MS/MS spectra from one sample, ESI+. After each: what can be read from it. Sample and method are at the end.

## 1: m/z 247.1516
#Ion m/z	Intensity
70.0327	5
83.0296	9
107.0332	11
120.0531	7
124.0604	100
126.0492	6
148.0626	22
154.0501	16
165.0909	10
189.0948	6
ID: Low-mass fragments fit 107.0332 C3H7O4+. No confident formula. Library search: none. Retention 6.1 min.

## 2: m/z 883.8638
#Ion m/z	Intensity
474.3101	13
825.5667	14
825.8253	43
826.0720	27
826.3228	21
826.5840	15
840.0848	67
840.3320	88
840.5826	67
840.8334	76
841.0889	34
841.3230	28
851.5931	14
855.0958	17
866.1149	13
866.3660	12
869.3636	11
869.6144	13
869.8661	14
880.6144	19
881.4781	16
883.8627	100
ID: No confident formula. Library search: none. Retention 8.9 min.

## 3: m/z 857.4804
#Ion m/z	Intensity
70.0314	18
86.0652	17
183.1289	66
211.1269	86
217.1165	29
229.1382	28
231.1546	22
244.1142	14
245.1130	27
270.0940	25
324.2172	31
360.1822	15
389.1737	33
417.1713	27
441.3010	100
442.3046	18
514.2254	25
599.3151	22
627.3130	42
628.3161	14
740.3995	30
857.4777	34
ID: No confident formula. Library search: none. Retention 3.5 min.

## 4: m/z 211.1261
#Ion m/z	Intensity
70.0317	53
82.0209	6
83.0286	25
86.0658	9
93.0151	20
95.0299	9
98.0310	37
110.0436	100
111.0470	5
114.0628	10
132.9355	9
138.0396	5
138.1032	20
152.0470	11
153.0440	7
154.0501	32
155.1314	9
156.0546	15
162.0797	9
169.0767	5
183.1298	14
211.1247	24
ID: No confident formula. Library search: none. Retention 9.7 min.

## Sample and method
Species: Paenibacillus
Acquired on: impact HD
Study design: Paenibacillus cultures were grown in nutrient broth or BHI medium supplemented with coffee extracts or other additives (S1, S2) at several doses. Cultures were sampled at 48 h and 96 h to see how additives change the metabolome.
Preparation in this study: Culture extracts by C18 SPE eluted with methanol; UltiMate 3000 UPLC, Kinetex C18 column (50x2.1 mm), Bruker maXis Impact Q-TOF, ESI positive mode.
Time: 48 h
Medium: Nutrient Broth
Treatment: no additive
Material: bacterial culture extract
Project: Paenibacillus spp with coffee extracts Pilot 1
